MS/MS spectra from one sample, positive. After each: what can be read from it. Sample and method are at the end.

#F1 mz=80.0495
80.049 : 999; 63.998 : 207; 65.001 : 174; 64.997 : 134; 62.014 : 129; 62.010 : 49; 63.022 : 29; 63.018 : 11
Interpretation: Tentative composition C5H6N+. Elutes at 2.2 min.

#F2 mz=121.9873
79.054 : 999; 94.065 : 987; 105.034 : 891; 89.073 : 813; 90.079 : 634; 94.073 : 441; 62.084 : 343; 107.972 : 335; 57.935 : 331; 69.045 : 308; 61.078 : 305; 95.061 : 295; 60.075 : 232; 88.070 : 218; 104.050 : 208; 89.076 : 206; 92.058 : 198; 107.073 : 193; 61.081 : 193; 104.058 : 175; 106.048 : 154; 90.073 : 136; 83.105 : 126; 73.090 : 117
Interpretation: Not annotated. Elutes at 2.2 min.

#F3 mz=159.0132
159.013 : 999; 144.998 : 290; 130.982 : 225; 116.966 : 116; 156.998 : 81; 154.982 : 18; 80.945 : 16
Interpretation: Mass differences fit C2H4 to 130.982, C3H6 to 116.966. Elutes at 2.3 min.

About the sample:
Instrument: Q Exactive HF
Preparation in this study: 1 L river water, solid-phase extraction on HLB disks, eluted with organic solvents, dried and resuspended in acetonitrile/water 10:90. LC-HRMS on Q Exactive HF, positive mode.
This injection: setting: river, Luxembourg monitoring; extract: solid-phase extraction (HLB disk), acetonitrile/water 10:90; method: LC-HRMS Q Exactive HF, positive mode; material: river surface water
Study: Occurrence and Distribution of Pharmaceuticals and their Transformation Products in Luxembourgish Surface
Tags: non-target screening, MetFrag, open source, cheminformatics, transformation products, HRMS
